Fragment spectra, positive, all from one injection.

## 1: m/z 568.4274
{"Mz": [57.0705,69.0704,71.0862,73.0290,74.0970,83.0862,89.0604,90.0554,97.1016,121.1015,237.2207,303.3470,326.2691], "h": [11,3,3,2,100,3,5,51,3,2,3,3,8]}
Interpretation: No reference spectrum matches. No confident formula. Eluted at 666 s.

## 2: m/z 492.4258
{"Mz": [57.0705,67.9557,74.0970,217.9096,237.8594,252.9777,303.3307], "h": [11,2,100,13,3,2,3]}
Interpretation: Ion formula probably C27H58NO6+. Another ion of the same compound would help confirm this. Eluted at 667 s.
Fragment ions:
  m/z 74.0970 C4H12N+
  m/z 57.0705 C4H9+

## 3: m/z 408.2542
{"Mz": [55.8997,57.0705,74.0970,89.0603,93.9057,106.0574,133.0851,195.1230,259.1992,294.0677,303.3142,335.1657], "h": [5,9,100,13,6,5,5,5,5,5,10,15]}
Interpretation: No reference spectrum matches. Formula candidates: C26H34NO3+ (score 0.55, explains 52%). If right, neutral C26H33NO3, [M+H]+. Under C26H34NO3+: peaks explained: 335.1657 C22H23O3+, 74.0970 C4H12N+, 57.0705 C4H9+. Eluted at 668 s.

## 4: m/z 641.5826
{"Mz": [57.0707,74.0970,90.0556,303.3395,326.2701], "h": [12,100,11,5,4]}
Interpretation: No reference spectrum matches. Formula candidates: C38H77N2O5+ (score 0.42, explains 55%). Eluted at 670 s.

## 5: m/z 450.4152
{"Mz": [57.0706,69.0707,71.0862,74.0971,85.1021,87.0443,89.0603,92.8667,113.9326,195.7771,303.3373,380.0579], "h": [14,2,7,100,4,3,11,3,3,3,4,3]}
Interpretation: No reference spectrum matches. No confident formula. Eluted at 673 s.

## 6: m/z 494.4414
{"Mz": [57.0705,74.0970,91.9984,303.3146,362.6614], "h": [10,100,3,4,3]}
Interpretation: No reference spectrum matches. No confident formula. Eluted at 673 s.

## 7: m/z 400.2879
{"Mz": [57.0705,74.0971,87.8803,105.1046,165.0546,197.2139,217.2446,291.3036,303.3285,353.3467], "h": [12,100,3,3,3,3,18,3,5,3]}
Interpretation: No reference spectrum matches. Formula candidates: C22H42NO3S+ (score 0.74, explains 56%). If right, neutral C22H41NO3S, [M+H]+. Under C22H42NO3S+: main product ions: 74.0971 C4H12N+, 57.0705 C4H9+. Eluted at 680 s.

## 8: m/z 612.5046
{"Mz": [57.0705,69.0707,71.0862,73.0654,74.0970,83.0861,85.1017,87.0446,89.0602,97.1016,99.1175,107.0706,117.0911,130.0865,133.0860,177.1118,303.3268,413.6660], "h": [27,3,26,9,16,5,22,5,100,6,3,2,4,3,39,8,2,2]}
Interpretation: Tentatively CCCCCCCCCCCCOCCOCCOCCOCCOCCOCCOCCOCCOCCCC or a related isomer (C32H66O9, [M+NH4]+). Eluted at 680 s.
Possible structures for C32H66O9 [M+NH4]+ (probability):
  CCCCCCCCCCCCOCCOCCOCCOCCOCCOCCOCCOCCOCCCC, p=64%
  CCCCCCCCCCCCCCCCOCCOCCOCCOCCOCCOCCOCCOCCO, p=4%
  none of these, p=32%
Fragment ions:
  m/z 97.1016 C7H13+
  m/z 87.0446 C4H7O2+
  m/z 85.1017 C6H13+
  m/z 83.0861 C6H11+
  m/z 73.0654 C4H9O+
  m/z 71.0862 C5H11+
  m/z 57.0705 C4H9+

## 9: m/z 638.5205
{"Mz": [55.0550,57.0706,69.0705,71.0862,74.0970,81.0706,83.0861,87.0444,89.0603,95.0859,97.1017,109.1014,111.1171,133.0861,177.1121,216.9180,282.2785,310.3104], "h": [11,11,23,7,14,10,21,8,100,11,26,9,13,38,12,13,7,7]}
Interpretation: Tentatively CCCCCCCCC=CCCCCCCCCOCCOCCOCCOCCOCCOCCOCCOCCO or a related isomer (C34H68O9, [M+NH4]+). Eluted at 682 s.
Possible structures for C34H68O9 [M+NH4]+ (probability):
  CCCCCCCCC=CCCCCCCCCOCCOCCOCCOCCOCCOCCOCCOCCO, p=53%
  CCCCCCCCC=CCCCCCCCCC(O)COCCOCCOCCOCCOCCOCCOCCO, p=6%
  none of these, p=41%
Fragment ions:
  m/z 310.3104 C20H40NO+
  m/z 111.1171 C8H15+
  m/z 109.1014 C8H13+
  m/z 97.1017 C7H13+
  m/z 95.0859 C7H11+
  m/z 87.0444 C4H7O2+
  m/z 83.0861 C6H11+
  m/z 81.0706 C6H9+
  m/z 71.0862 C5H11+
  m/z 69.0705 C5H9+
  m/z 57.0706 C4H9+
  m/z 55.0550 C4H7+

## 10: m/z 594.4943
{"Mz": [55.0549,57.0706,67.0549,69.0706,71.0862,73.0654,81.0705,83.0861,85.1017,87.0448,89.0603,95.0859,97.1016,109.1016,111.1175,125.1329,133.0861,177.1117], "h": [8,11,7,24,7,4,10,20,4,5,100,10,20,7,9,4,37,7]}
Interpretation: Tentatively CCCCCCCCC=CCCCCCCCCOCCOCCOCCOCCOCCOCCOCCO or a related isomer (C32H64O8, [M+NH4]+). Eluted at 682 s.
Possible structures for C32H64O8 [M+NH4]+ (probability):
  CCCCCCCCC=CCCCCCCCCOCCOCCOCCOCCOCCOCCOCCO, p=61%
  none of these, p=39%
Fragment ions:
  m/z 111.1175 C8H15+
  m/z 109.1016 C8H13+
  m/z 97.1016 C7H13+
  m/z 95.0859 C7H11+
  m/z 87.0448 C4H7O2+
  m/z 83.0861 C6H11+
  m/z 81.0705 C6H9+
  m/z 73.0654 C4H9O+
  m/z 71.0862 C5H11+
  m/z 69.0706 C5H9+
  m/z 67.0549 C5H7+
  m/z 57.0706 C4H9+
  m/z 55.0549 C4H7+

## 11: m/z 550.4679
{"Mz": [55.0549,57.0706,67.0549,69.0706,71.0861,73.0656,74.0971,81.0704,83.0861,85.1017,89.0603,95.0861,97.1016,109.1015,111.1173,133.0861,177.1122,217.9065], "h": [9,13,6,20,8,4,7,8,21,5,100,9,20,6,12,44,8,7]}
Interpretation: Tentatively CCCCCCCCC=CCCCCCCCCOCCOCCOCCOCCOCCOCCO or a related isomer (C30H60O7, [M+NH4]+). Class: Organooxygen compounds. Eluted at 684 s.
Possible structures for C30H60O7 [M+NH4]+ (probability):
  CCCCCCCCC=CCCCCCCCCOCCOCCOCCOCCOCCOCCO, p=63%
  none of these, p=37%
Fragment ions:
  m/z 111.1173 C8H15+
  m/z 109.1015 C8H13+
  m/z 97.1016 C7H13+
  m/z 95.0861 C7H11+
  m/z 85.1017 C6H13+
  m/z 83.0861 C6H11+
  m/z 81.0704 C6H9+
  m/z 71.0861 C5H11+
  m/z 69.0706 C5H9+
  m/z 67.0549 C5H7+
  m/z 57.0706 C4H9+
  m/z 55.0549 C4H7+

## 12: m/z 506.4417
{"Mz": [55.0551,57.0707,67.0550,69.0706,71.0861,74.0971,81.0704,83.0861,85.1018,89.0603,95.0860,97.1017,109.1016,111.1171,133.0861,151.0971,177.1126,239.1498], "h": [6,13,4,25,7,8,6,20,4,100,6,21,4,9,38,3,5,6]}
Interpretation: Tentatively CCCCCCCCC=CCCCCCCCCOCCOCCOCCOCCOCCO or a related isomer (C28H56O6, [M+NH4]+). Eluted at 684 s.
Possible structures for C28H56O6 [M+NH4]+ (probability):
  CCCCCCCCC=CCCCCCCCCOCCOCCOCCOCCOCCO, p=60%
  none of these, p=40%
Fragment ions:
  m/z 239.1498 C10H23O6+
  m/z 111.1171 C8H15+
  m/z 109.1016 C8H13+
  m/z 97.1017 C7H13+
  m/z 95.0860 C7H11+
  m/z 85.1018 C6H13+
  m/z 83.0861 C6H11+
  m/z 81.0704 C6H9+
  m/z 71.0861 C5H11+
  m/z 69.0706 C5H9+
  m/z 57.0707 C4H9+
  m/z 55.0551 C4H7+

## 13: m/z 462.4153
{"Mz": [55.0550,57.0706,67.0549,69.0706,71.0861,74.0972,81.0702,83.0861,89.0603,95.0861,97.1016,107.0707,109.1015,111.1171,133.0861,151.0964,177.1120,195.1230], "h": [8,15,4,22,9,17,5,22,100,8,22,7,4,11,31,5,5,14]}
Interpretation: Tentatively 2-[2-[2-(2-octadec-9-enoxyethoxy)ethoxy]ethoxy]ethanol, CCCCCCCCC=CCCCCCCCCOCCOCCOCCOCCO or a related isomer (C26H52O5, [M+NH4]+). Eluted at 684 s.
Possible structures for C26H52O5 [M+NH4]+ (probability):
  2-[2-[2-(2-octadec-9-enoxyethoxy)ethoxy]ethoxy]ethanol, CCCCCCCCC=CCCCCCCCCOCCOCCOCCOCCO, p=63%
  none of these, p=37%
Fragment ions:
  m/z 195.1230 C8H19O5+
  m/z 151.0964 C6H15O4+
  m/z 111.1171 C8H15+
  m/z 109.1015 C8H13+
  m/z 107.0707 C4H11O3+
  m/z 97.1016 C7H13+
  m/z 95.0861 C7H11+
  m/z 83.0861 C6H11+
  m/z 81.0702 C6H9+
  m/z 71.0861 C5H11+
  m/z 69.0706 C5H9+
  m/z 67.0549 C5H7+
  m/z 57.0706 C4H9+
  m/z 55.0550 C4H7+

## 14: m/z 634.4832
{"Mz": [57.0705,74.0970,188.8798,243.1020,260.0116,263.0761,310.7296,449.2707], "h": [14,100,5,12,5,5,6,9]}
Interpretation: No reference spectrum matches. Formula candidates: C41H64NO4+ (score 0.72, explains 76%). Under C41H64NO4+: assigned ions: 449.2707 C29H37O4+, 243.1020 C15H15O3+, 74.0970 C4H12N+, 57.0705 C4H9+. Eluted at 688 s.

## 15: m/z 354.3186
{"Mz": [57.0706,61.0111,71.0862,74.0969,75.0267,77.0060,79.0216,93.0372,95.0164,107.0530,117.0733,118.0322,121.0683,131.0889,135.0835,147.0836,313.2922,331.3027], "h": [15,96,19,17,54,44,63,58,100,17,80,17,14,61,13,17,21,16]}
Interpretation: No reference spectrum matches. No confident formula. Eluted at 691 s.

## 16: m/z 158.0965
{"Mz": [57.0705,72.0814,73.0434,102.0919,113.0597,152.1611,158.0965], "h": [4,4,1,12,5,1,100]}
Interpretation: Ion formula probably C11H12N+. May be an in-source fragment. Eluted at 696 s.

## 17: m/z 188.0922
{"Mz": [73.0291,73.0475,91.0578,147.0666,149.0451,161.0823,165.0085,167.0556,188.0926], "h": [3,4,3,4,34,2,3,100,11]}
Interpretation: Reads as siloxane background ion. Eluted at 699 s.

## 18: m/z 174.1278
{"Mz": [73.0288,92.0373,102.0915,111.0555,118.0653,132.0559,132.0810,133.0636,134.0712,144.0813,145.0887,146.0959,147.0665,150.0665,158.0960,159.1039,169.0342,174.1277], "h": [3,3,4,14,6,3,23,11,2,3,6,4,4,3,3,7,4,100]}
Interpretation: Composition C12H16N+; not identified further. A better scan would help confirm this. Eluted at 699 s.
Possible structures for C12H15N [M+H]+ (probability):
  2,2,4-Trimethyl-1,2-dihydroquinoline, CC1=CC(C)(C)Nc2ccccc21, p=32%
  none of these, p=68%
Fragment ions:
  m/z 174.1277 C12H16N+ precursor
  m/z 159.1039 C11H13N+•
  m/z 158.0960 C11H12N+ loss of CH4
  m/z 146.0959 C10H12N+ loss of C2H4
  m/z 145.0887 C10H11N+•
  m/z 144.0813 C10H10N+ loss of C2H6
  m/z 132.0810 C9H10N+ loss of C3H6
  m/z 118.0653 C8H8N+ loss of C4H8

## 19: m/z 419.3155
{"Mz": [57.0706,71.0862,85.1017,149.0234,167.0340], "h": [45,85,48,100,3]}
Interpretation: Likely formula C26H42O4 ([M+H]+, ion C26H43O4+). Class: Benzene and substituted derivatives. Eluted at 702 s.
Possible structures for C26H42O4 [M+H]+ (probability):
  Diisononyl phthalate, CC(C)CCCCCCOC(=O)c1ccccc1C(=O)OCCCCCCC(C)C, p=30%
  Bis(3,5,5-trimethylhexyl) phthalate, CC(CCOC(=O)c1ccccc1C(=O)OCCC(C)CC(C)(C)C)CC(C)(C)C, p=5%
  bis(2,4-dimethylheptyl) benzene-1,2-dicarboxylate, CCCC(C)CC(C)COC(=O)c1ccccc1C(=O)OCC(C)CC(C)CCC, p=3%
  none of these, p=62%
Fragment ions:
  m/z 149.0234 C8H5O3+
  m/z 85.1017 C6H13+
  m/z 71.0862 C5H11+
  m/z 57.0706 C4H9+

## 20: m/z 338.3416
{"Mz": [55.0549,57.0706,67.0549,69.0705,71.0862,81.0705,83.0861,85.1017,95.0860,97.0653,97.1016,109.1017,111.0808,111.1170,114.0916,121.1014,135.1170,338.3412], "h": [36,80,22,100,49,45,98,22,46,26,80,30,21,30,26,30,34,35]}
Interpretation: Likely formula C22H43NO ([M+H]+, ion C22H44NO+). Eluted at 703 s.
Fragment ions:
  m/z 338.3412 C22H44NO+ precursor
  m/z 135.1170 C10H15+
  m/z 121.1014 C9H13+
  m/z 114.0916 C6H12NO+
  m/z 111.1170 C8H15+
  m/z 111.0808 C7H11O+
  m/z 109.1017 C8H13+
  m/z 97.1016 C7H13+
  m/z 97.0653 C6H9O+
  m/z 95.0860 C7H11+
  m/z 85.1017 C6H13+
  m/z 83.0861 C6H11+
  m/z 81.0705 C6H9+
  m/z 71.0862 C5H11+
  m/z 69.0705 C5H9+
  m/z 67.0549 C5H7+
  m/z 57.0706 C4H9+
  m/z 55.0549 C4H7+

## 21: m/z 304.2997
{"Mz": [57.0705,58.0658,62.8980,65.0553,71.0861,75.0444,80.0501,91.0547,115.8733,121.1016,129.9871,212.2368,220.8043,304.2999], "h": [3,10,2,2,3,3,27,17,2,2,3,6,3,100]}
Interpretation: Tentatively Benzododecinium, CCCCCCCCCCCC[N+](C)(C)Cc1ccccc1 or a related isomer (C21H38N, [M]+). Eluted at 704 s.
Possible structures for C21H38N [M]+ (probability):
  Benzododecinium, CCCCCCCCCCCC[N+](C)(C)Cc1ccccc1, p=69%
  Cetylpyridinium, CCCCCCCCCCCCCCCC[n+]1ccccc1, p=6%
  none of these, p=25%
Fragment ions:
  m/z 304.2999 C21H38N+ precursor
  m/z 121.1016 C9H13+ loss of C12H25N
  m/z 91.0547 C7H7+
  m/z 80.0501 C5H6N+
  m/z 71.0861 C5H11+
  m/z 58.0658 C3H8N+
  m/z 57.0705 C4H9+

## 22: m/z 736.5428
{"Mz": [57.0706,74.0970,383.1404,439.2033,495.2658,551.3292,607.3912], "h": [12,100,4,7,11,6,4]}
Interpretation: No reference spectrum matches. Formula candidates: C46H75NO4P+ (score 0.14, explains 96%). Eluted at 705 s.

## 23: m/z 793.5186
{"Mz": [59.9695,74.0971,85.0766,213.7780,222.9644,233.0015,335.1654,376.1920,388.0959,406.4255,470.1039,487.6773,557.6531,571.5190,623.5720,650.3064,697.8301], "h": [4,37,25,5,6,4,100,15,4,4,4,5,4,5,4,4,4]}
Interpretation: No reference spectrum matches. No confident formula. Eluted at 705 s.

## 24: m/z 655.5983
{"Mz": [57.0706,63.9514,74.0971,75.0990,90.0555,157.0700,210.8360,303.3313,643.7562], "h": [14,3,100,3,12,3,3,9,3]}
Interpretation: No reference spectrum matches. Formula candidates: C39H79N2O5+ (score 0.37, explains 59%). Eluted at 706 s.

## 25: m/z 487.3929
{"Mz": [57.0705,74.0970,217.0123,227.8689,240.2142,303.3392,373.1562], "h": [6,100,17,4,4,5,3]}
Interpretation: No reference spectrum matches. Formula candidates: C27H55N2O3S+ (score 0.16, explains 51%). Eluted at 707 s.

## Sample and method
Mass spectrometer: Q Exactive HF
Study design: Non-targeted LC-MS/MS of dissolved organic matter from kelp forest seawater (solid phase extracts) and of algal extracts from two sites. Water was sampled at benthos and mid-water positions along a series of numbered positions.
Run type: blank
Data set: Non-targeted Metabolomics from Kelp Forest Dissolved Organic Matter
Tags: Dissolved Organic Matter, DOM, Metabolomics, Kelp, Algae
Repository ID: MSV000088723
